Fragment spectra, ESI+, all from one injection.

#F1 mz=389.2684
81.0700 33 C6H9+
93.0699 26 C7H9+
95.0854 51 C7H11+
104.0704 64
107.0855 26 C8H11+
109.1011 39 C8H13+
119.0855 20 C9H11+
121.1012 29
123.1165 26 C9H15+
133.1008 22 C10H13+
137.0959 19 C9H13O+
145.1009 20 C11H13+
157.1015 21 C12H13+
159.1169 25 C12H15+
291.1945 20 C18H27O3+ (loss of C6H10O)
319.2262 22 C20H31O3+ (loss of C4H6O)
335.2356 32 C24H31O+ (loss of 3 H2O)
337.2357 20 C20H33O4+ (loss of C4H4)
353.2470 100 C24H33O2+ (loss of 2 H2O)
354.2508 34
371.2583 79 C24H35O3+ (loss of H2O)
372.2620 19
Annotation: Ion formula probably C24H37O4+. Likely class: Steroids and steroid derivatives. RT = 3.4 min

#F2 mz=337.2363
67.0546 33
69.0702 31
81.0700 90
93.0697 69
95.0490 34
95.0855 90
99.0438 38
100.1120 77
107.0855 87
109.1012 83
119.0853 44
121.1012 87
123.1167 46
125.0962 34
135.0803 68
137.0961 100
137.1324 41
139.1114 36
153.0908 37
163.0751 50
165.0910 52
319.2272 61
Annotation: Neutral losses: H2O to 319.2272. Small ions: 137.1324 C10H17+, 123.1167 C9H15+, 119.0853 C9H11+, 109.1012 C8H13+, 107.0855 C8H11+, 100.1120 C6H14N+, 95.0855 C7H11+, 93.0697 C7H9+, 81.0700 C6H9+, 69.0702 C5H9+, 67.0546 C5H7+. RT = 3.4 min

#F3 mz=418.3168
60.0813 17 C3H10N+
71.0857 34 C5H11+
79.0544 19 C6H7+
81.0699 46 C6H9+
86.0600 36 C4H8NO+
93.0697 35 C7H9+
95.0852 50 C7H11+
99.0804 19 C6H11O+
102.0911 98 C5H12NO+
106.0499 17 C3H8NO3+
107.0853 42 C8H11+
109.1010 57 C8H13+
121.1009 49
123.1167 16 C9H15+
125.0961 31 C8H13O+
132.0654 100 C5H10NO3+
135.1166 19 C10H15+
159.1173 16 C12H15+
167.0704 65 C9H11O3+
284.0671 16
319.2256 40 C20H31O3+ (loss of C2H13NO3)
337.2374 56 C20H33O4+ (loss of C2H11NO2)
Annotation: Ion formula probably C22H44NO6+. RT = 3.4 min

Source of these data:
Species: Mus musculus
Acquired on: Q Exactive
Preparation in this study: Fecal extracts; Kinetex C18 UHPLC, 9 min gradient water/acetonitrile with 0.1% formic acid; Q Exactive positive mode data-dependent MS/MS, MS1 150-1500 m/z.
Material: feces
Method: C18 UHPLC, Q Exactive, positive mode
Strain: C57BL/6N
Dataset: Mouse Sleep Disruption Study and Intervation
Tags: Sleep Disruption
Accession: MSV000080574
